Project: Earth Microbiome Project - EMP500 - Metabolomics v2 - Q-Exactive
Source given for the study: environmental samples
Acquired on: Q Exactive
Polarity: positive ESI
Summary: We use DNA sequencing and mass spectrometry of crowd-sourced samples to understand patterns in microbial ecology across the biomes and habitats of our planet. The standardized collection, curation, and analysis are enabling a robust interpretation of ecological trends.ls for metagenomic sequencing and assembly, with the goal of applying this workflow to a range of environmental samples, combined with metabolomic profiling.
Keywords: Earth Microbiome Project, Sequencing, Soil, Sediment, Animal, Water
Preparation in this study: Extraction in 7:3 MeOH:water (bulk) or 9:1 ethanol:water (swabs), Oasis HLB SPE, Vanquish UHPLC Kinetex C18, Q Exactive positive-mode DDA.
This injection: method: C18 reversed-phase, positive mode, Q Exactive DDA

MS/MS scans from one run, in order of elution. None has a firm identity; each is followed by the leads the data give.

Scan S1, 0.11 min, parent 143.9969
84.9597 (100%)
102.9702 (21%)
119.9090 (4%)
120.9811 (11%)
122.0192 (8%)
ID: Reads as inorganic or metal-containing ion. Estimated probability 0.80.

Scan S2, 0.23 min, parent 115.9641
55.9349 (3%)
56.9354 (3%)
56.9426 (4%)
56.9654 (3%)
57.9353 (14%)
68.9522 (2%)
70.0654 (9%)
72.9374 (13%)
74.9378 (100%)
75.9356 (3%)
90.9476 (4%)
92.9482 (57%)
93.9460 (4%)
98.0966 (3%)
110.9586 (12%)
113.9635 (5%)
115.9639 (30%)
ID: Probably not a sample metabolite as such: nickel adduct ion, NiC2H4NO+. Estimated probability 0.86.

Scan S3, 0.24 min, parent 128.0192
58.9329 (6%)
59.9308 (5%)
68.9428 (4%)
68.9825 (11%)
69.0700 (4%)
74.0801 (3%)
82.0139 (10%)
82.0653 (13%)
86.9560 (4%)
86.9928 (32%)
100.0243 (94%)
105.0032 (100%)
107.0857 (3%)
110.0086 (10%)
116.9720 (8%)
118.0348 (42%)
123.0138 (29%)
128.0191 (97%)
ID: Probably not a sample metabolite as such: magnesium adduct ion, MgC3H6NO3+. Estimated probability 0.73.

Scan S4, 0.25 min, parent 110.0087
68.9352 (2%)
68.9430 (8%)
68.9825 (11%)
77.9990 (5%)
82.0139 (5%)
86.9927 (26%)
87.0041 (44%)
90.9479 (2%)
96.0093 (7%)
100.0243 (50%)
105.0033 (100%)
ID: Probably not a sample metabolite as such: magnesium adduct ion, MgC3H4NO2+. Estimated probability 0.83.

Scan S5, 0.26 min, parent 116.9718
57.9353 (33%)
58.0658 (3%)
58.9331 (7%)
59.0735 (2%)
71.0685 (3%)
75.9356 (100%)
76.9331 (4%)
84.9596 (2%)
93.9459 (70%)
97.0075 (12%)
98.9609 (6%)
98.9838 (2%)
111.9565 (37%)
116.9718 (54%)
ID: Reads as inorganic or metal-containing ion. Estimated probability 0.80.

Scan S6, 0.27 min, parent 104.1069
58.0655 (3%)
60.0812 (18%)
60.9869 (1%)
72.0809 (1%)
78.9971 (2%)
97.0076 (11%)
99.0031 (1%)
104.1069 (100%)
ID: [M]+ of C5H14NO; probably Choline, C[N+](C)(C)CCO or a near isomer. Class: Organonitrogen compounds. Estimated probability 0.75.
Structure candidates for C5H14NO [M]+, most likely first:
Choline, C[N+](C)(C)CCO (47%)
none of these (53%)
Peaks:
104.1069 = C5H14NO+ (precursor)
60.0812 = C3H10N+ (C2H4O lost)
58.0655 = C3H8N+ (C2H6O lost)

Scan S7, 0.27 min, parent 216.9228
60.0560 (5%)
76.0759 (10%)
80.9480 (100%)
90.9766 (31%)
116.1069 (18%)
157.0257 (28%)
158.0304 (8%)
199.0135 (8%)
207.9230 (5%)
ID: Probably not a sample metabolite as such: salt cluster ion, C2H2O4ClNa4+. Estimated probability 0.97.

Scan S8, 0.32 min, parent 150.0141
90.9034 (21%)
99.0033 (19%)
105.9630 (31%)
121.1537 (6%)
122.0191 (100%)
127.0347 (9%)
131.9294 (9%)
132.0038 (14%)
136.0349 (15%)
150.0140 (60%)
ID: Precursor loses H2O to 132.0038, CO to 122.0191.

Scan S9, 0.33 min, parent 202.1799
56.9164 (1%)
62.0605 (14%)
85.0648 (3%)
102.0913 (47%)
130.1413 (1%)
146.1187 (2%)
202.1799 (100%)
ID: [M+H]+ of C11H23NO2, probably 4-Hydroxy-1-(2-hydroxyethyl)-2,2,6,6-tetramethylpiperidine, CC1(C)CC(O)CC(C)(C)N1CCO. Class: Piperidines. Estimated probability 0.78.
Structure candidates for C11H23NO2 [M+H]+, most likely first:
4-Hydroxy-1-(2-hydroxyethyl)-2,2,6,6-tetramethylpiperidine, CC1(C)CC(O)CC(C)(C)N1CCO (78%)
1-(2-hydroxyethyl)-2,2,5,6-tetramethylpiperidin-4-ol, CC1C(O)CC(C)(C)N(CCO)C1C (4%)
1-(2-hydroxyethyl)-2,2,5,5-tetramethylpiperidin-4-ol, CC1(C)CN(CCO)C(C)(C)CC1O (4%)
none of these (14%)
Peaks:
202.1799 = C11H24NO2+ (precursor)
102.0913 = C5H12NO+
85.0648 = C5H9O+
62.0605 = C2H8NO+

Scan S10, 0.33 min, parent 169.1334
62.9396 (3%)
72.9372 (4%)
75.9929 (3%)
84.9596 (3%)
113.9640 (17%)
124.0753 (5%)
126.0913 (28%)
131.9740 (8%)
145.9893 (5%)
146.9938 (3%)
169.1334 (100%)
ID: Ion C9H17N2O+, likely [M+H]+ of C9H16N2O; structure open.

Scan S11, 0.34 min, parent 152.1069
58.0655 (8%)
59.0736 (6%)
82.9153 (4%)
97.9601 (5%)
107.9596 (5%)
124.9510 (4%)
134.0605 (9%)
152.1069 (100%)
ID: Ion C9H14NO+, likely [M+H]+ of C9H13NO; structure open.

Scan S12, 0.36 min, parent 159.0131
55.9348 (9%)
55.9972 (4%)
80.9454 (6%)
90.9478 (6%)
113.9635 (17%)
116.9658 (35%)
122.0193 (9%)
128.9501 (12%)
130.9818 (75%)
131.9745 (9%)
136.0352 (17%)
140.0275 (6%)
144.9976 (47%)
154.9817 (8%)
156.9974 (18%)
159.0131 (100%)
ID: Precursor loses C2H4 to 130.9818, C3H6 to 116.9658.

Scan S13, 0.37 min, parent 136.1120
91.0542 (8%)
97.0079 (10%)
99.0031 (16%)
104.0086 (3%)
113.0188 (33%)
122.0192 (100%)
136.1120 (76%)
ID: The ion is C9H14N+. Much of the strong signal is not assigned to this ion.

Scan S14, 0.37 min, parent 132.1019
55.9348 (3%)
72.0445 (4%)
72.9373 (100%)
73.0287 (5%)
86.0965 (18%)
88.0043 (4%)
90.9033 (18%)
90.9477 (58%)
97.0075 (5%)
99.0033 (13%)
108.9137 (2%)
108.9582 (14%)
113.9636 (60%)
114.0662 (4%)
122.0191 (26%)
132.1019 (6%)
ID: The ion is C6H14NO2+. Much of the strong signal is not assigned to this ion.

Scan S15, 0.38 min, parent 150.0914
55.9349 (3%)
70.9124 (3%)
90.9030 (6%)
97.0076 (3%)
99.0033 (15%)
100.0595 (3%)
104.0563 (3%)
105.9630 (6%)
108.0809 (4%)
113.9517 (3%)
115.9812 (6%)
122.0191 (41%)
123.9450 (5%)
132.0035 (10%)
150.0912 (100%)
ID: Best ion formula, uncertain: C9H12NO+.
